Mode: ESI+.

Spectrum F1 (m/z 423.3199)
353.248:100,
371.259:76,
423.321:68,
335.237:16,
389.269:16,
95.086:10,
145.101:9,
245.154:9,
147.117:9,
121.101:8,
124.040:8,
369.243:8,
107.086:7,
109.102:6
Best ion formula, uncertain: C24H43N2O4+. A better scan would help confirm this. Some main peaks are unassigned, so the spectrum may be mixed. Retention 251 s.

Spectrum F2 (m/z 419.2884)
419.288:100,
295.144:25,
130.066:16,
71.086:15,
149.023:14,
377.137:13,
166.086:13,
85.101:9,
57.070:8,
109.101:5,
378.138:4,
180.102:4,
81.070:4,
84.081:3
Best ion formula, uncertain: C22H40N2NaO4+. This ion alone may not settle the call. Retention 248 s.
Annotated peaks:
  419.288: C22H40N2NaO4+ (precursor)
  180.102: C10H14NO2+
  166.086: C9H12NO2+
  149.023: C8H5O3+
  130.066: C9H8N+
  109.101: C8H13+
  85.101: C6H13+
  84.081: C5H10N+
  81.070: C6H9+
  71.086: C5H11+
  57.070: C4H9+

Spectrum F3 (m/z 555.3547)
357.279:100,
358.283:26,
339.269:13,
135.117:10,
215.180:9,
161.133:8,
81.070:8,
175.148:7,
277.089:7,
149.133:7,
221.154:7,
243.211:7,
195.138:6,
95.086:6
[M+H]+ of C30H50O9; a weak lead is CC(CCC(=O)O)C1CCC2C3CCC4CC(OC5OC(CO)C(O)C(O)C5O)CCC4(C)C3CC(O)C12C or something close to it. Retention 258 s.
Chance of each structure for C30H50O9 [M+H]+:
  CC(CCC(=O)O)C1CCC2C3CC(OC4OC(CO)C(O)C(O)C4O)C4CC(O)CCC4(C)C3CCC12C 0.15
  CC(CCC(=O)O)C1CCC2C3CCC4CC(OC5OC(CO)C(O)C(O)C5O)CCC4(C)C3CC(O)C12C 0.09
  chenodeoxycholic acid-3-O-glucoside, CC(CCC(=O)O)C1CCC2C3C(O)CC4CC(OC5OC(CO)C(O)C(O)C5O)CCC4(C)C3CCC12C 0.06
  something else 0.70
Annotated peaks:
  357.279: C24H37O2+ (C6H14O7 lost)
  243.211: C18H27+
  221.154: C14H21O2+
  215.180: C16H23+
  195.138: C12H19O2+
  175.148: C13H19+
  161.133: C12H17+
  149.133: C11H17+
  135.117: C10H15+
  95.086: C7H11+
  81.070: C6H9+

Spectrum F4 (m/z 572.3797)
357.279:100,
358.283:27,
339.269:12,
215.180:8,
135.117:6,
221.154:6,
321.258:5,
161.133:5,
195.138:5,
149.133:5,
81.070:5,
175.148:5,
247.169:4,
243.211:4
Composition C30H54NO9+; not identified further. Some main peaks are unassigned, so the spectrum may be mixed. Retention 257 s.

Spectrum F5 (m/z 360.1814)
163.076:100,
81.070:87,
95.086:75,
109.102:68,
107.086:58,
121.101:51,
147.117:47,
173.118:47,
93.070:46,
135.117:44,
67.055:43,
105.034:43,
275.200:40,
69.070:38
Best ion formula, uncertain: C20H26NO5+. Retention 257 s.
Annotated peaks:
  173.118: C9H17O3+ (C11H9NO2 lost)
  163.076: C10H11O2+ (C10H15NO3 lost)
  147.117: C11H15+
  135.117: C10H15+
  121.101: C9H13+
  109.102: C8H13+
  107.086: C8H11+
  105.034: C7H5O+
  95.086: C7H11+
  93.070: C7H9+
  81.070: C6H9+
  69.070: C5H9+
  67.055: C5H7+

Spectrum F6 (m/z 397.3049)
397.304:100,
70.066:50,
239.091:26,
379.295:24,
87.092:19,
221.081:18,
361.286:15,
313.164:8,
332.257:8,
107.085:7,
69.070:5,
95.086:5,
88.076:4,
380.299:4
Best ion formula, uncertain: C22H41N2O4+. Retention 248 s.
Annotated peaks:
  397.304: C22H41N2O4+ (precursor)
  379.295: C22H39N2O3+ (H2O lost)
  361.286: C22H37N2O2+ (2 H2O lost)
  332.257: C21H34NO2+ (CH7NO2 lost)
  107.085: C8H11+
  95.086: C7H11+
  88.076: C4H10NO+
  87.092: C4H11N2+
  70.066: C4H8N+
  69.070: C5H9+

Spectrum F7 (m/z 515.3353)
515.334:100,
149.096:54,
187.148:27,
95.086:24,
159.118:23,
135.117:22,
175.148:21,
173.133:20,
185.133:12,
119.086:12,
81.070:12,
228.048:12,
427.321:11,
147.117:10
Fragments with one fitting formula: 173.133 C13H17+, 159.118 C12H15+, 147.117 C11H15+, 135.117 C10H15+, 119.086 C9H11+, 95.086 C7H11+, 81.070 C6H9+. Retention 256 s.

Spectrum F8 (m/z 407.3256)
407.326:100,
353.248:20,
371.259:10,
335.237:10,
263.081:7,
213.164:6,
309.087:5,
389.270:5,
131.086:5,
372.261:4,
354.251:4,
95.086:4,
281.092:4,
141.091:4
Fragments with one fitting formula: 131.086 C10H11+, 95.086 C7H11+. Retention 255 s.

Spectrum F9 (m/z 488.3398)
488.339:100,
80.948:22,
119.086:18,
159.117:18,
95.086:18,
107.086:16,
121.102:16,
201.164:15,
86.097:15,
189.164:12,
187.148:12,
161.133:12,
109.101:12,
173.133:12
Best ion formula, uncertain: C29H46NO5+. This ion alone may not settle the call. Retention 252 s.
Annotated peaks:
  488.339: C29H46NO5+ (precursor)
  201.164: C15H21+
  189.164: C14H21+
  187.148: C14H19+
  173.133: C13H17+
  161.133: C12H17+
  159.117: C12H15+
  121.102: C9H13+
  119.086: C9H11+
  109.101: C8H13+
  107.086: C8H11+
  95.086: C7H11+

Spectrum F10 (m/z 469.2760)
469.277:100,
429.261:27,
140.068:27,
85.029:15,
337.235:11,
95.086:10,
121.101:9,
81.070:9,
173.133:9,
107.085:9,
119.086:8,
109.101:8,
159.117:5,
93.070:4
Precursor loses C5H8O4 to 337.235. Fragments with one fitting formula: 173.133 C13H17+, 159.117 C12H15+, 121.101 C9H13+, 119.086 C9H11+, 109.101 C8H13+, 107.085 C8H11+, 95.086 C7H11+, 93.070 C7H9+, 85.029 C4H5O2+, 81.070 C6H9+. Retention 249 s.

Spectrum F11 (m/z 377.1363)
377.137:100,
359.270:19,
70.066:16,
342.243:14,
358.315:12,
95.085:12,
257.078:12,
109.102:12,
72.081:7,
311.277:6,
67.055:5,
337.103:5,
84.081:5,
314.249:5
Fragments with one fitting formula: 109.102 C8H13+, 95.085 C7H11+, 84.081 C5H10N+, 72.081 C4H10N+, 70.066 C4H8N+, 67.055 C5H7+. Possible markers: 84.081 (lysine or pipecolate immonium), 70.066 (proline immonium). Retention 247 s.

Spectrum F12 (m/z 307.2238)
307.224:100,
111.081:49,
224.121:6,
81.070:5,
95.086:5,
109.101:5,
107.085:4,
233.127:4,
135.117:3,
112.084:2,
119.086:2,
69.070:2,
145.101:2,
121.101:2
Fragments with one fitting formula: 109.101 C8H13+, 107.085 C8H11+, 95.086 C7H11+, 81.070 C6H9+. Retention 257 s.

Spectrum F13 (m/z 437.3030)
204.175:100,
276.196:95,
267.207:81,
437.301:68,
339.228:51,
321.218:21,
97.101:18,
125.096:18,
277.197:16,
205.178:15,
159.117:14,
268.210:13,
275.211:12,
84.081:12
Best ion formula, uncertain: C24H41N2O5+. Retention 258 s.
Annotated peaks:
  437.301: C24H41N2O5+ (precursor)
  339.228: C18H31N2O4+ (C6H10O lost)
  321.218: C18H29N2O3+ (C6H12O2 lost)
  276.196: C17H26NO2+ (C7H15NO3 lost)
  275.211: C17H27N2O+ (C7H14O4 lost)
  267.207: C15H27N2O2+ (C9H14O3 lost)
  204.175: C14H22N+
  159.117: C12H15+
  125.096: C8H13O+
  97.101: C7H13+
  84.081: C5H10N+

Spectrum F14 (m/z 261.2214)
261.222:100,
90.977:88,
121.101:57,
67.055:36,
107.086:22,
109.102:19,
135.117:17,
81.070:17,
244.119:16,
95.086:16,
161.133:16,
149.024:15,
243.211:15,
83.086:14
Composition C18H29O+; not identified further. Retention 254 s.
Annotated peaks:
  261.222: C18H29O+ (precursor)
  243.211: C18H27+ (H2O lost)
  161.133: C12H17+ (C6H12O lost)
  135.117: C10H15+ (C8H14O lost)
  121.101: C9H13+ (C9H16O lost)
  109.102: C8H13+ (C10H16O lost)
  107.086: C8H11+ (C10H18O lost)
  95.086: C7H11+ (C11H18O lost)
  83.086: C6H11+ (C12H18O lost)
  81.070: C6H9+ (C12H20O lost)
  67.055: C5H7+ (C13H22O lost)

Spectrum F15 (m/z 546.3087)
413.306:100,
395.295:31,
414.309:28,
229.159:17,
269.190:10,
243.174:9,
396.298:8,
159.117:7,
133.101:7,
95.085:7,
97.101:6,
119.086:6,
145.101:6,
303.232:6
Best ion formula, uncertain: C27H48NO8S+. Retention 255 s.

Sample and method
Sample origin: Mus musculus
Mass spectrometer: Q Exactive
Run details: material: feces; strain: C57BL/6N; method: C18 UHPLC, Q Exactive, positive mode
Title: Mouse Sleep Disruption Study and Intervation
Keywords: Sleep Disruption
